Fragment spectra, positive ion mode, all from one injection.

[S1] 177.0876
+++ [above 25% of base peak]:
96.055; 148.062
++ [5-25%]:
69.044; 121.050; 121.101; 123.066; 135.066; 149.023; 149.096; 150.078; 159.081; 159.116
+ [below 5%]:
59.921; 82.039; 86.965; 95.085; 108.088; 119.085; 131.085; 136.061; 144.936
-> Best ion formula, uncertain: C7H9N6+. The call may need more than this one scan. Confidence 0.83. Elutes at 3.2 min.
Assigned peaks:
  150.078 = C6H8N5+ (HCN lost)
  148.062 = C6H6N5+ (CH3N lost)
  135.066 = C6H7N4+ (CH2N2 lost)
  123.066 = C5H7N4+ (C2H2N2 lost)
  121.050 = C5H5N4+ (C2H4N2 lost)
  96.055 = C4H6N3+ (C3H3N3 lost)
  82.039 = C3H4N3+ (C4H5N3 lost)
  69.044 = C3H5N2+

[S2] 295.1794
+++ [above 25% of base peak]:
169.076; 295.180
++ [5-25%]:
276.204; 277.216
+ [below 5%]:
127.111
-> Best ion formula, uncertain: C19H23N2O+. Confidence 0.78. Elutes at 3.2 min.
Assigned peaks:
  295.180 = precursor
  169.076 = C11H9N2+

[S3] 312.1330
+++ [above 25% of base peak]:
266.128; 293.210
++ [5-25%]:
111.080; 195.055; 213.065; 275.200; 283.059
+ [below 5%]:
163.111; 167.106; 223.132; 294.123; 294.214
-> Ion C17H18N3O3+, likely [M+H]+ of C17H17N3O3; structure open. Confidence 0.81. Elutes at 3.2 min.
Assigned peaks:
  266.128 = C16H16N3O+ (CH2O2 lost)
  213.065 = C12H9N2O2+ (C5H9NO lost)
  195.055 = C12H7N2O+
  111.080 = C7H11O+

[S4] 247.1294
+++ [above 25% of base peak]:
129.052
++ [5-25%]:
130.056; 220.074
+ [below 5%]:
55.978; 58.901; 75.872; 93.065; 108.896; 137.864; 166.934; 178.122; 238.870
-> Ion C13H20NaO3+, likely [M+Na]+ of C13H20O3; structure open. Confidence 0.76. Elutes at 3.2 min.
Assigned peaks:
  129.052 = C4H10NaO3+

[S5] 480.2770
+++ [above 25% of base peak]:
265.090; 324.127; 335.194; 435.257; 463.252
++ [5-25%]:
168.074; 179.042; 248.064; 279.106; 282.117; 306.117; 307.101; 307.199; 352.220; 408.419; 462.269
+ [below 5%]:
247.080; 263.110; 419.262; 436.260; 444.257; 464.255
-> Likely Penicimutalide G, CCCCCCCCCC(O)CC(=O)NC(CC(N)=O)C(=O)NC(CCC(N)=O)C(N)=O or a close isomer (C21H39N5O6, [M+Na]+). Confidence 0.83. Elutes at 3.3 min.
Assigned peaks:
  463.252 = C21H36N4NaO6+ (NH3 lost)
  462.269 = C21H37N5NaO5+ (H2O lost)
  435.257 = C20H36N4NaO5+ (CH3NO lost)
  352.220 = C16H31N3NaO4+
  335.194 = C16H28N2NaO4+
  324.127 = C11H19N5NaO5+
  307.199 = C15H28N2NaO3+
  307.101 = C11H16N4NaO5+
  306.117 = C11H17N5NaO4+
  282.117 = C9H17N5NaO4+
  279.106 = C10H16N4NaO4+
  265.090 = C9H14N4NaO4+
  248.064 = C9H11N3NaO4+
  179.042 = C6H8N2NaO3+
  168.074 = C5H11N3NaO2+
Possible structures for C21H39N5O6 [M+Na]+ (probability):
  Penicimutalide G, CCCCCCCCCC(O)CC(=O)NC(CC(N)=O)C(=O)NC(CCC(N)=O)C(N)=O 0.83
  not listed 0.17

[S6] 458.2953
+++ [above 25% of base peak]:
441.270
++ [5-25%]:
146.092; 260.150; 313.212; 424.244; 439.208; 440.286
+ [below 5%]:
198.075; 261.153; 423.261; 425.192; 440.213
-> Best ion formula, uncertain: C21H40N5O6+. Confidence 0.80. Elutes at 3.3 min.
Assigned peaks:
  441.270 = C21H37N4O6+ (NH3 lost)
  440.286 = C21H38N5O5+ (H2O lost)
  313.212 = C16H29N2O4+
  146.092 = C5H12N3O2+

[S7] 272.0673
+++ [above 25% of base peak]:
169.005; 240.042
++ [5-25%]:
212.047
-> Ion C12H15ClNO4+, likely [M+H]+ of C12H14ClNO4; structure open. Confidence 0.71. Elutes at 3.3 min.
Assigned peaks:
  240.042 = C11H11ClNO3+ (CH4O lost)
  212.047 = C10H11ClNO2+ (C2H4O2 lost)
  169.005 = C8H6ClO2+

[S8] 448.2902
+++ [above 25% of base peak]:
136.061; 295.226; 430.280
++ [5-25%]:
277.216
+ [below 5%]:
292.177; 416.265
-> Ion C23H38N5O4+, likely [M+H]+ of C23H37N5O4; structure open. Confidence 0.73. Elutes at 3.3 min.
Assigned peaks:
  430.280 = C23H36N5O3+ (H2O lost)
  295.226 = C18H31O3+
  277.216 = C18H29O2+
  136.061 = C5H6N5+

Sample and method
Species: Aspergillus sp. 3G and Phellinus noxius
Mass spectrometer: LTQ Orbitrap Elite
Preparation in this study: Coculture extract analysed by LC-MS/MS on an LTQ Orbitrap Elite in positive mode.
Study design: Aspergillus strain 3G was cocultured with the wood-rotting fungus Phellinus noxius and the extract was analysed by LC-MS/MS. The dataset supports molecular networking, with fellutamides as a keyword of interest.
Run details: treatment: co-culture with Phellinus noxius; strain: 3G; method: positive mode, LTQ Orbitrap Elite
Dataset: Aspergillus 3G cocultured with Phellinus noxius
Keywords: Aspergillus, Phellinus, fellutamides
Accession: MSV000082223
